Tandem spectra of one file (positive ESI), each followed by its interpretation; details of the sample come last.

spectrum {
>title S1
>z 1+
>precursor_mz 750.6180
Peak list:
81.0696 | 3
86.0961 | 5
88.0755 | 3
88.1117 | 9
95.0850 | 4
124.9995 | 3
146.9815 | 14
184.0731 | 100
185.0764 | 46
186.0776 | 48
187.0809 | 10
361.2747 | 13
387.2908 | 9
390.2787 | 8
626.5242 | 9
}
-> Low-mass fragments fit 88.1117 C5H14N+, 86.0961 C5H12N+. Formula: undetermined. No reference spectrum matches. Observed at 1658 s.

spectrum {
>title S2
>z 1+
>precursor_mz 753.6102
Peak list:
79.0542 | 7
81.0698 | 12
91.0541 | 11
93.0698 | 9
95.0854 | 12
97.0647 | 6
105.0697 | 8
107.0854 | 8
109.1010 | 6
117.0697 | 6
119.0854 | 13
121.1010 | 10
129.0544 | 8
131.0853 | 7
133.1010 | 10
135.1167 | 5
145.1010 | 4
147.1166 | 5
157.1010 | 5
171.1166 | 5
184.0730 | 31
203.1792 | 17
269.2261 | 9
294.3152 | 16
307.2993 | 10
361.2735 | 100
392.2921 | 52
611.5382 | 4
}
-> Low-mass fragments fit 147.1166 C11H15+, 135.1167 C10H15+, 133.1010 C10H13+, 131.0853 C10H11+, 129.0544 C6H9O3+, 121.1010 C9H13+, 119.0854 C9H11+, 117.0697 C9H9+, 109.1010 C8H13+, 107.0854 C8H11+, 105.0697 C8H9+, 97.0647 C6H9O+, 95.0854 C7H11+, 93.0698 C7H9+, 91.0541 C7H7+, 81.0698 C6H9+, 79.0542 C6H7+. Formula: undetermined. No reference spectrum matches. Observed at 1694 s.

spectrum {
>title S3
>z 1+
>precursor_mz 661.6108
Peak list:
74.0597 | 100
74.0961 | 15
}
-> Low-mass fragments fit 74.0961 C4H12N+, 74.0597 C3H8NO+. Formula: undetermined. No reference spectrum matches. Observed at 1754 s.

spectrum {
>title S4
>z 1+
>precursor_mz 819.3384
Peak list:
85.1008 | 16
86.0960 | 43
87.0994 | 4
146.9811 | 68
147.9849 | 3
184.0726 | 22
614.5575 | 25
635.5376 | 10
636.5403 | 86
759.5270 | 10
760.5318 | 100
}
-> Low-mass fragments fit 86.0960 C5H12N+, 85.1008 C6H13+. Formula: undetermined. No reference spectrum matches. Observed at 1665 s.

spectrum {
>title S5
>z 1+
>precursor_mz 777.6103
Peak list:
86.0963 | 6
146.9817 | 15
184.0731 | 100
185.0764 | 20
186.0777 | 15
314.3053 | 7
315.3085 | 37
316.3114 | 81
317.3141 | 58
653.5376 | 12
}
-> Ion formula probably C42H86N2O8P+. This ion alone may not settle the call. (p = 0.84). Observed at 1640 s.
Peak assignments: m/z 86.0963 C5H12N+ | m/z 184.0731 C5H15NO4P+ | m/z 314.3053 C19H40NO2+ | m/z 317.3141 C18H41N2O2+

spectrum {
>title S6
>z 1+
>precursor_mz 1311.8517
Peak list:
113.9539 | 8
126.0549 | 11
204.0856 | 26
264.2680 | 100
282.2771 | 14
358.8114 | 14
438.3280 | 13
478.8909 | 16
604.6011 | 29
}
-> [M+H]+ of C66H122N2O23; a weak lead is GA1 d18:1/22:0, CCCCCCCCCCCCCC=CC(O)C(COC1OC(CO)C(OC2OC(CO)C(OC3OC(CO)C(O)C(OC4OC(CO)C(O)C(O)C4O)C3NC(C)=O)C(O)C2O)C(O)C1O)NC(=O)CCCCCCCCCCCCCCCCCCCCC or something close to it. (p = 0.52). Observed at 1757 s.
Peak assignments: m/z 126.0549 C6H8NO2+ | m/z 204.0856 C8H14NO5+ | m/z 264.2680 C18H34N+

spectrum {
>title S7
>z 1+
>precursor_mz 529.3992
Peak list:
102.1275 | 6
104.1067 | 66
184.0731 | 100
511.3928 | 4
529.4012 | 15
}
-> Low-mass fragments fit 104.1067 C5H14NO+, 102.1275 C6H16N+. Possible markers: 104.1067 (choline). Ranked ion formulas (unconfirmed): C32H53N2O4+ (score 0.39, explains 71%). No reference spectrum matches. Observed at 1800 s.

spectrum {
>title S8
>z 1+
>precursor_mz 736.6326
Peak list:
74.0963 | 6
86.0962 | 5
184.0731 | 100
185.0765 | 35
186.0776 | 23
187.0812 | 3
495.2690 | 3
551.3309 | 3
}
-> Low-mass fragments fit 74.0963 C4H12N+. Ranked ion formulas (unconfirmed): C40H87N3O6P+ (score 0.44, explains 69%). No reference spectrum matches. Observed at 1639 s.

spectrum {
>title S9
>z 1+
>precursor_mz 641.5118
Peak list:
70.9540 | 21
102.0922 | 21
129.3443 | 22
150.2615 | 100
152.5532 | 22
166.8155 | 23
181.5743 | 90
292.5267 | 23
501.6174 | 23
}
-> Composition C39H70NaO5+; not identified further. This ion alone may not settle the call. Much of the strong signal is not assigned to this ion. Observed at 1741 s.

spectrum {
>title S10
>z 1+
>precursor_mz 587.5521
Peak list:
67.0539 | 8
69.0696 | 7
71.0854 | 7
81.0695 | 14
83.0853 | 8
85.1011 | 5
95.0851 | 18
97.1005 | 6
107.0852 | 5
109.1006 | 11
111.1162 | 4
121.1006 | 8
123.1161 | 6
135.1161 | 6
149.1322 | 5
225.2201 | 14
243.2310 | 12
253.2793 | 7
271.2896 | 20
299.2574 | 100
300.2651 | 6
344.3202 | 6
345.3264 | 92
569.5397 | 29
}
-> Precursor loses H2O to 569.5397. Low-mass fragments fit 135.1161 C10H15+, 123.1161 C9H15+, 121.1006 C9H13+, 109.1006 C8H13+, 97.1005 C7H13+, 95.0851 C7H11+, 85.1011 C6H13+, 83.0853 C6H11+, 81.0695 C6H9+, 71.0854 C5H11+, 69.0696 C5H9+, 67.0539 C5H7+. Ranked ion formulas (unconfirmed): C36H76O3P+ (score 0.15, explains 91%). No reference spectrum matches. Observed at 1757 s.

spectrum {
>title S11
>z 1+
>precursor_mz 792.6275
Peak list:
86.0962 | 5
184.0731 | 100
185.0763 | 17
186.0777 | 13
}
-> Ion formula probably C47H87NO6P+. This ion alone may not settle the call. (p = 0.77). Observed at 1715 s.
Peak assignments: m/z 86.0962 C5H12N+ | m/z 184.0731 C5H15NO4P+

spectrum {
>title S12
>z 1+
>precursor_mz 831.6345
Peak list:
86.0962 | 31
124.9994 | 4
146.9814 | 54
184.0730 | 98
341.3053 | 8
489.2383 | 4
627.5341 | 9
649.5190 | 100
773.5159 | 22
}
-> Composition C47H89N2NaO6P+; not identified further. This scan alone may not settle the call. (p = 0.97). Observed at 1621 s.
Peak assignments: m/z 86.0962 C5H12N+ | m/z 146.9814 C2H5NaO4P+

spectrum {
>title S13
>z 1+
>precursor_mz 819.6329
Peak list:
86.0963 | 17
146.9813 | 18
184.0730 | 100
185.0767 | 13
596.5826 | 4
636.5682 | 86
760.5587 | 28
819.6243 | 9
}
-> Precursor loses C3H9N to 760.5587. Low-mass fragments fit 86.0963 C5H12N+. Formula: undetermined. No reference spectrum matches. Observed at 1653 s.

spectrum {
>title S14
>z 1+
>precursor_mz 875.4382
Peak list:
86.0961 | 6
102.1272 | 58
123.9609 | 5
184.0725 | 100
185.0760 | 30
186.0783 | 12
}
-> Low-mass fragments fit 102.1272 C6H16N+, 86.0961 C5H12N+. Formula: undetermined. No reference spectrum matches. Observed at 1633 s.

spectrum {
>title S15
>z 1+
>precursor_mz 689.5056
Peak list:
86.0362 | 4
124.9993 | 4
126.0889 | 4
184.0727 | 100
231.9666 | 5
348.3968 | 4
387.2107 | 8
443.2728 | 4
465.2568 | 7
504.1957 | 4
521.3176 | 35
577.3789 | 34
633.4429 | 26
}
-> Precursor loses C4H8 to 633.4429. Ranked ion formulas (unconfirmed): C38H70N2NaO7+ (score 0.08, explains 87%). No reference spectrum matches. Observed at 1702 s.

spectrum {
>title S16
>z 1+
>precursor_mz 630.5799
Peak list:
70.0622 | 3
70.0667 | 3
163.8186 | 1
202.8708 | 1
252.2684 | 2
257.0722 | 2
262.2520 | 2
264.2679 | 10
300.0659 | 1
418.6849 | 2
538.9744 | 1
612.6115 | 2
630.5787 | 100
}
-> Composition C39H77NNaO3+; not identified further. This ion alone may not settle the call. Observed at 1924 s.

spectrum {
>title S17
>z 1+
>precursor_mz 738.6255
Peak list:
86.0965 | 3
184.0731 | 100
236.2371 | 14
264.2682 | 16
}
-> Ranked ion formulas (unconfirmed): C44H84NO7+ (score 0.64, explains 87%). If right, neutral C44H83NO7, [M+H]+. Assuming C44H84NO7+: main product ions: 264.2682 C18H34N+, 236.2371 C16H30N+. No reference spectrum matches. Observed at 1751 s.

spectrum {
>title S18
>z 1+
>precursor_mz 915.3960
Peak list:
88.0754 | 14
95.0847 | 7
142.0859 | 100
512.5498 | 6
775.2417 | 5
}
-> Low-mass fragments fit 142.0859 C7H12NO2+, 95.0847 C7H11+, 88.0754 C4H10NO+. Formula: undetermined. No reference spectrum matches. Observed at 1648 s.

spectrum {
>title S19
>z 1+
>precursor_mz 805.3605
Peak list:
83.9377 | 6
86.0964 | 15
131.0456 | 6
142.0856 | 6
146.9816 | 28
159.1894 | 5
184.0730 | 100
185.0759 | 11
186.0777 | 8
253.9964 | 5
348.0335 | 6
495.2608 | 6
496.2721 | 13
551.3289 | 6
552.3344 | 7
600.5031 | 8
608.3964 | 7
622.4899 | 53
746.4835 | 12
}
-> Low-mass fragments fit 142.0856 C7H12NO2+, 86.0964 C5H12N+. Formula: undetermined. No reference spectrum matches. Observed at 1646 s.

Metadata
Species: Homo sapiens
Instrument: Orbitrap Eclipse
This injection: material: plasma (NIST SRM 1950 reference material)
Study: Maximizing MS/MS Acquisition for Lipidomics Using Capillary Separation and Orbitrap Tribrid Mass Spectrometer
